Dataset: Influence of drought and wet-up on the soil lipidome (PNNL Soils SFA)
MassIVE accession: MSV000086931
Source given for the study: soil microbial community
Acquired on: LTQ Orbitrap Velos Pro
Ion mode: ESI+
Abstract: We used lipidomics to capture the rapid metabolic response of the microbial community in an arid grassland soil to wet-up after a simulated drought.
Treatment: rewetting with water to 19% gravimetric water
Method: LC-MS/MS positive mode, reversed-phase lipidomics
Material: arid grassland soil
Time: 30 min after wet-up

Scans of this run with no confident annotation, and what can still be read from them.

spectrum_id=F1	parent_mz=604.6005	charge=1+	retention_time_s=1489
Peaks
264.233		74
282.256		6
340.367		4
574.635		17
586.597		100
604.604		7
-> The ion is C40H78NO2+. This scan alone may not settle the call.

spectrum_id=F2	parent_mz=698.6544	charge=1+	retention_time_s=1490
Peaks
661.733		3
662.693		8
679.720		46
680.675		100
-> Tentative composition C43H86NO5+. What was isolated is the M+2 isotope of that ion.

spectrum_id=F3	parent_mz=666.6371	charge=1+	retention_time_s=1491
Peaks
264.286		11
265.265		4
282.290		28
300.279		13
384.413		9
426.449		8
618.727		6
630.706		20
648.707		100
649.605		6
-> Tentative composition C42H84NO4+. This scan alone may not settle the call. Much of the strong signal is not assigned to this ion.

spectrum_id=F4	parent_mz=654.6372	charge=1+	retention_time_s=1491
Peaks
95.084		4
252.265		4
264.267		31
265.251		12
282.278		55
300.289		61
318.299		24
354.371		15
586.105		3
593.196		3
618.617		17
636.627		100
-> Likely the lipid Cer 41:0;O3 (C41H83NO4, [M+H]+).
Peaks:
  264.267 C18H34N+
  265.251 C18H33O+
  282.278 C18H36NO+
  300.289 C18H38NO2+
  318.299 C18H40NO3+
  354.371 C23H48NO+
  618.617 C41H80NO2+ loss of 2 H2O
  636.627 C41H82NO3+ loss of H2O

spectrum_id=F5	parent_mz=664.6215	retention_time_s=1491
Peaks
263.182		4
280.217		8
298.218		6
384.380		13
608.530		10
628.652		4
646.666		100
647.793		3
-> The ion is C42H82NO4+. This scan alone may not settle the call.

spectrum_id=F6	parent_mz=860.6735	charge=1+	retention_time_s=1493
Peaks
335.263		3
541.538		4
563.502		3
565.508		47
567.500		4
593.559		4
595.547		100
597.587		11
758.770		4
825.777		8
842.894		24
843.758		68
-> Tentative composition C55H90NO6+. This scan alone may not settle the call.

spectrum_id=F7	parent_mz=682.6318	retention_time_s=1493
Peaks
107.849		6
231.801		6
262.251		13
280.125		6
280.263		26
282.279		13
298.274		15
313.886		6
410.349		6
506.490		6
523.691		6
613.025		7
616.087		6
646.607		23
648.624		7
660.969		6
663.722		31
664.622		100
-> Tentative composition C42H84NO5+. This ion alone may not settle the call.
Peaks:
  262.251 C18H32N+
  280.263 C18H34NO+
  282.279 C18H36NO+
  298.274 C18H36NO2+
  506.490 C33H64NO2+ loss of C9H20O3
  664.622 C42H82NO4+ loss of H2O

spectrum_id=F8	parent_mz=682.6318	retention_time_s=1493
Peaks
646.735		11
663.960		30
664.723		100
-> Tentative composition C42H84NO5+.
